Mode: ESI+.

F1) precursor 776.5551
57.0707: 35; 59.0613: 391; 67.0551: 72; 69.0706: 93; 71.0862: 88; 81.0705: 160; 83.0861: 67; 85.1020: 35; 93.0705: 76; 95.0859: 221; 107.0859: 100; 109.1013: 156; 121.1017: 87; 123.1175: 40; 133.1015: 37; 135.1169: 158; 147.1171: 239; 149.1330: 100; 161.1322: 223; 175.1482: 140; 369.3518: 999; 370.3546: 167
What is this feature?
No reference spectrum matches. No formula scored well. Low-mass fragments fit 149.1330 C11H17+, 147.1171 C11H15+, 135.1169 C10H15+, 121.1017 C9H13+, 109.1013 C8H13+, 107.0859 C8H11+, 95.0859 C7H11+, 93.0705 C7H9+, 83.0861 C6H11+, 81.0705 C6H9+, 71.0862 C5H11+, 69.0706 C5H9+, 67.0551 C5H7+, 59.0613 C2H7N2+. Eluted at 12.7 min.

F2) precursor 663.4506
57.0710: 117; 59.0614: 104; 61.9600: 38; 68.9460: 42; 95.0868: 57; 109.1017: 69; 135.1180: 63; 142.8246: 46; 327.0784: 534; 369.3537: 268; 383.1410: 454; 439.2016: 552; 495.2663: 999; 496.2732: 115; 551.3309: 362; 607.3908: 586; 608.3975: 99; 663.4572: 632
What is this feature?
[M+H]+ of C42H63O4P; probably Tris(2,4-di-tert-butylphenyl)phosphate, CC(C)(C)c1ccc(OP(=O)(Oc2ccc(C(C)(C)C)cc2C(C)(C)C)Oc2ccc(C(C)(C)C)cc2C(C)(C)C)c(C(C)(C)C)c1 or a near isomer. Eluted at 12.8 min.
Assigned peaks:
  663.4572 = C42H64O4P+ precursor
  607.3908 = C38H56O4P+
  551.3309 = C34H48O4P+
  496.2732 = C30H41O4P+•
  495.2663 = C30H40O4P+
  383.1410 = C22H24O4P+
  369.3537 = C27H45+
  327.0784 = C18H16O4P+
  135.1180 = C10H15+
  109.1017 = C8H13+
  95.0868 = C7H11+
  57.0710 = C4H9+
Structure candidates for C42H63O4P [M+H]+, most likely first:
  Tris(2,4-di-tert-butylphenyl)phosphate, CC(C)(C)c1ccc(OP(=O)(Oc2ccc(C(C)(C)C)cc2C(C)(C)C)Oc2ccc(C(C)(C)C)cc2C(C)(C)C)c(C(C)(C)C)c1, p=0.30
  tris(3,5-ditert-butylphenyl) phosphate, CC(C)(C)c1cc(OP(=O)(Oc2cc(C(C)(C)C)cc(C(C)(C)C)c2)Oc2cc(C(C)(C)C)cc(C(C)(C)C)c2)cc(C(C)(C)C)c1, p=0.05
  tris[2-(2,4,4-trimethylpentan-2-yl)phenyl] phosphate, CC(C)(C)CC(C)(C)c1ccccc1OP(=O)(Oc1ccccc1C(C)(C)CC(C)(C)C)Oc1ccccc1C(C)(C)CC(C)(C)C, p=0.05
  none of these, p=0.60

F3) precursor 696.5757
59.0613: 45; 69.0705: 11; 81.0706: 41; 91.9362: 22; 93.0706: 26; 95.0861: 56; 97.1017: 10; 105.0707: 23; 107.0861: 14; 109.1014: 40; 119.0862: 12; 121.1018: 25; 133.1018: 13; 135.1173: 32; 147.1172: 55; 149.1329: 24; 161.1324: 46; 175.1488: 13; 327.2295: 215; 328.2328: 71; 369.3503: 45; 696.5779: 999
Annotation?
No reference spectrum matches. No formula scored well. Low-mass fragments fit 149.1329 C11H17+, 147.1172 C11H15+, 135.1173 C10H15+, 133.1018 C10H13+, 121.1018 C9H13+, 119.0862 C9H11+, 109.1014 C8H13+, 107.0861 C8H11+, 105.0707 C8H9+, 95.0861 C7H11+, 93.0706 C7H9+, 81.0706 C6H9+, 69.0705 C5H9+, 59.0613 C2H7N2+. Eluted at 13.0 min.

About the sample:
Sample origin: Homo sapiens
Extract: chloroform/methanol (2:1)
Material: plasma
Dataset: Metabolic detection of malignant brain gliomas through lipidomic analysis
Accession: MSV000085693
